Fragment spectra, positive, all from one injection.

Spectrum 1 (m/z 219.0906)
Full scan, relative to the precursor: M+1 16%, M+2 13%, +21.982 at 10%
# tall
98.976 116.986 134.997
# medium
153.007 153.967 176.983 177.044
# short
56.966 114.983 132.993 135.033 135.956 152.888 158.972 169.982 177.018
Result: Likely calcium adduct ion: CaC8H19O4+. Confidence 0.91. Observed at 185 s.

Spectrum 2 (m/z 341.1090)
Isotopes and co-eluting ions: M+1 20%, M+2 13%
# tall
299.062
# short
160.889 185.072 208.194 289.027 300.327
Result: Likely siloxane background ion. A better scan would help confirm this. Confidence 0.93. Observed at 186 s.

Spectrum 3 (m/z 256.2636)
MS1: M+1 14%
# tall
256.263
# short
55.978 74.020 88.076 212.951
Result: Ion C16H34NO+, likely [M+H]+ of C16H33NO; structure open. Observed at 186 s.

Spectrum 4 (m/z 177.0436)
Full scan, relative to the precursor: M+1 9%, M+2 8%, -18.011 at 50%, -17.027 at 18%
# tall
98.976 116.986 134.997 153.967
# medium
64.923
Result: Likely calcium adduct ion: CaC5H13O4+. Confidence 0.88. Observed at 186 s.

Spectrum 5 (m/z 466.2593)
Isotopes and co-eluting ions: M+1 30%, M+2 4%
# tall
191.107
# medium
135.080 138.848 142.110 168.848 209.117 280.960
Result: Tentative composition C28H36NO5+. Confidence 0.77. Observed at 186 s.
Annotated peaks: 135.080 C9H11O+ | 191.107 C12H15O2+ | 209.117 C12H17O3+
Candidates for C28H32O5 [M+NH4]+, with the chance of each: Cc1ccc(OCC(O)COc2ccc(C(C)(C)c3ccc(OCC4CO4)cc3)cc2)cc1: 14% | something else: 86%

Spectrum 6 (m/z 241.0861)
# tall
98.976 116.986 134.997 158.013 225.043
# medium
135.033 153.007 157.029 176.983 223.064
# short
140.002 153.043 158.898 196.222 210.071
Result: Likely calcium adduct ion: CaC9H17N2O3+. Confidence 0.76. The spectrum may be mixed. Observed at 186 s.

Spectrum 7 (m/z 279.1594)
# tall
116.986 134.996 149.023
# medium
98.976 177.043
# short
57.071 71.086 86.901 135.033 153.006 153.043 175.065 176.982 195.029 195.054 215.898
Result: Tentative composition C16H23O4+. The call may need more than this one scan. Some main peaks are unassigned, so the spectrum may be mixed. The spectrum may be mixed. Observed at 187 s.

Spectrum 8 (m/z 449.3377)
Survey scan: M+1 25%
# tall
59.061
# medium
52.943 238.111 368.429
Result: Tentative composition C26H45N2O4+. A better scan would help confirm this. Confidence 0.85. Observed at 188 s.
Annotated peaks: 59.061 C2H7N2+
Candidates, with the chance of each: Malyngamide H, C=C(CCNC(=O)CCC=CCC(CCCCCCC)OC)C12OC1CC=C(C)C2=O as [M+NH4]+: 6% | CC(=NO)NC(=O)CCC(C)C1CCC2C3C(O)CC4CC(O)CCC4(C)C3CCC12C as [M+H]+: 3% | Pellasoren A, CCC=C(OC)C(=O)NC(C)C=C(C)C=C(C)C=CCC(C)C1OC(=O)C(C)CC1C as [M+NH4]+: 3% | something else: 88%

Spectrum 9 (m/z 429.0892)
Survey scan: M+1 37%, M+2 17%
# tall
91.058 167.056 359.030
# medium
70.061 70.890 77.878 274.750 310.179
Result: Likely siloxane background ion. A better scan would help confirm this. Confidence 0.93. Observed at 188 s.

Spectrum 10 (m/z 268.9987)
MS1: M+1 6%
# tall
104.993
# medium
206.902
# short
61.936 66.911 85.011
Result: Likely salt cluster ion: C6H9O6Na4+. A better scan would help confirm this. Confidence 0.95. Observed at 188 s.

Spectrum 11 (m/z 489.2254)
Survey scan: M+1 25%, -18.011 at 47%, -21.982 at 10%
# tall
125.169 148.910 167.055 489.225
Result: Ion formula C28H34NaO6+; adduct and structure open. Another ion of the same compound would help confirm this. Observed at 188 s.

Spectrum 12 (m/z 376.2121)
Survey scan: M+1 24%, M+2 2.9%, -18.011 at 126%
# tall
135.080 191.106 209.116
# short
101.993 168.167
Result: Likely Bisphenol A (2,3-dihydroxypropyl) glycidyl ether, CC(C)(c1ccc(OCC(O)CO)cc1)c1ccc(OCC2CO2)cc1 (C21H26O5, [M+NH4]+). Likely class: Benzene and substituted derivatives. Confidence 0.88. Observed at 189 s.
Annotated peaks: 135.080 C9H11O+ | 191.106 C12H15O2+ (*C(C)(C)c1ccc(OCC2CO2)cc1)
Candidates for C21H26O5 [M+NH4]+, with the chance of each: Bisphenol A (2,3-dihydroxypropyl) glycidyl ether, CC(C)(c1ccc(OCC(O)CO)cc1)c1ccc(OCC2CO2)cc1: 88% | something else: 12%

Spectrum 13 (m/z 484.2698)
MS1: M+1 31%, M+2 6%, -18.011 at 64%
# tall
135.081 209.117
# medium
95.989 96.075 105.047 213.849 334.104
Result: Tentative composition C28H38NO6+. Another ion of the same compound would help confirm this. Confidence 0.83. Observed at 189 s.
Annotated peaks: 135.081 C9H11O+ | 209.117 C12H17O3+

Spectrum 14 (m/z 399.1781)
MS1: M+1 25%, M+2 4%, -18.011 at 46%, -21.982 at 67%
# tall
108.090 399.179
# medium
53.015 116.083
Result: Likely Bisphenol A bis(2,3-dihydroxypropyl) ether, CC(C)(c1ccc(OCC(O)CO)cc1)c1ccc(OCC(O)CO)cc1 (C21H28O6, [M+Na]+). Another ion of the same compound would help confirm this. Confidence 0.78. Observed at 189 s.

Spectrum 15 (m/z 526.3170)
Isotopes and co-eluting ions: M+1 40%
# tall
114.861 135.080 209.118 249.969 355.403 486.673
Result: Tentative composition C31H44NO6+. A better scan would help confirm this. Some main peaks are unassigned, so the spectrum may be mixed. Observed at 189 s.

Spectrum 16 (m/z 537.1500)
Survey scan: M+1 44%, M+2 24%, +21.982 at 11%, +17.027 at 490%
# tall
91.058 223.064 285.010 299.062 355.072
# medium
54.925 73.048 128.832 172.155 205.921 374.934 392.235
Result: Likely siloxane background ion. Confidence 0.95. Observed at 190 s.

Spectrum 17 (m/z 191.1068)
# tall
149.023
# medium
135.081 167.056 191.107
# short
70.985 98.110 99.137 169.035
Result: Ion formula C12H15O2+; adduct and structure open. Another ion of the same compound would help confirm this. Some main peaks are unassigned, so the spectrum may be mixed. The spectrum may be mixed. Observed at 190 s.

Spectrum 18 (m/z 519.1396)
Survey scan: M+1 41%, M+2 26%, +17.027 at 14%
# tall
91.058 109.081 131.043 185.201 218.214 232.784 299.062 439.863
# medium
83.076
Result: Likely siloxane background ion. A better scan would help confirm this. Confidence 0.93. Observed at 190 s.

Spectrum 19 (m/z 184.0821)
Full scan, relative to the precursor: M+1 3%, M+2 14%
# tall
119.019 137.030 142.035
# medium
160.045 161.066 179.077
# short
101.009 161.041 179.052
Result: Likely magnesium adduct ion: MgC7H14NO3+. Confidence 0.67. Observed at 191 s.

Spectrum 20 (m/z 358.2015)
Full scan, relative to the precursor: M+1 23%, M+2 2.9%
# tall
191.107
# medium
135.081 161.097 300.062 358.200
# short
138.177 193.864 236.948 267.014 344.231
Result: Likely Bisphenol A diglycidyl ether, CC(C)(c1ccc(OCC2CO2)cc1)c1ccc(OCC2CO2)cc1 (C21H24O4, [M+NH4]+). Likely class: Benzene and substituted derivatives. Confidence 0.86. Observed at 191 s.
Annotated peaks: 135.081 C9H11O+ | 161.097 C11H13O+ | 191.107 C12H15O2+ (*C(C)(C)c1ccc(OCC2CO2)cc1) | 358.200 precursor
Candidates for C21H24O4 [M+NH4]+, with the chance of each: Bisphenol A diglycidyl ether, CC(C)(c1ccc(OCC2CO2)cc1)c1ccc(OCC2CO2)cc1: 86% | something else: 14%

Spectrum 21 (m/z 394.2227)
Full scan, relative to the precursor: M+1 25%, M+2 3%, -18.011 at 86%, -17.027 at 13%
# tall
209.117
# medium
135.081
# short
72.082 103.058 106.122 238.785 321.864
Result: Likely Bisphenol A bis(2,3-dihydroxypropyl) ether, CC(C)(c1ccc(OCC(O)CO)cc1)c1ccc(OCC(O)CO)cc1 (C21H28O6, [M+NH4]+). Likely class: Benzene and substituted derivatives. Confidence 0.84. Observed at 192 s.
Annotated peaks: 135.081 C9H11O+ | 209.117 C12H17O3+ (*C(C)(C)c1ccc(OCC(O)CO)cc1)
Candidates for C21H28O6 [M+NH4]+, with the chance of each: Bisphenol A bis(2,3-dihydroxypropyl) ether, CC(C)(c1ccc(OCC(O)CO)cc1)c1ccc(OCC(O)CO)cc1: 84% | something else: 16%

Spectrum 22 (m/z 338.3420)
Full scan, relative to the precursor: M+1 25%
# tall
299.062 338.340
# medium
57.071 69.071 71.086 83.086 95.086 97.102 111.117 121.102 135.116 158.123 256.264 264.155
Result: Ion formula C22H44NO+; adduct and structure open. Likely class: Fatty Acyls. Confidence 0.98. Observed at 192 s.
Annotated peaks: 57.071 C4H9+ | 69.071 C5H9+ | 71.086 C5H11+ | 83.086 C6H11+ | 95.086 C7H11+ | 97.102 C7H13+ | 111.117 C8H15+ | 121.102 C9H13+ | 135.116 C10H15+ | 256.264 C16H34NO+ | 338.340 precursor

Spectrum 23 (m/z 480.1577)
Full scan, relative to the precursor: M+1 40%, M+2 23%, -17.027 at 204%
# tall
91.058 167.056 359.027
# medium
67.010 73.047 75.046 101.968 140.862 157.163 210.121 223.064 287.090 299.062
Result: Likely siloxane background ion. Confidence 0.95. Observed at 192 s.

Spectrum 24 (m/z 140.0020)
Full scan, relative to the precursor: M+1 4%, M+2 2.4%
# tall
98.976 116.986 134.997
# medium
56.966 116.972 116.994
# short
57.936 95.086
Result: Likely inorganic or metal-containing ion. Confidence 0.80. Observed at 192 s.

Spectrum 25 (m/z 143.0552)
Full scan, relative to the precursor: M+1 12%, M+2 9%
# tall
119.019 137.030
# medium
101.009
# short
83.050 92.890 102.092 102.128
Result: Likely magnesium adduct ion: MgC5H11O3+. Confidence 0.75. Observed at 192 s.

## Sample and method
Species: Homo sapiens
Acquired on: Thermo Scientific Q Exactive Orbitrap
Clinical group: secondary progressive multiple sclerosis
Method: lipidomics positive mode
Material: cerebrospinal fluid
Time: 1 month after transplantation
Treatment: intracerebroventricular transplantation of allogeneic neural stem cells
Sample metadata: time group: FU1
Data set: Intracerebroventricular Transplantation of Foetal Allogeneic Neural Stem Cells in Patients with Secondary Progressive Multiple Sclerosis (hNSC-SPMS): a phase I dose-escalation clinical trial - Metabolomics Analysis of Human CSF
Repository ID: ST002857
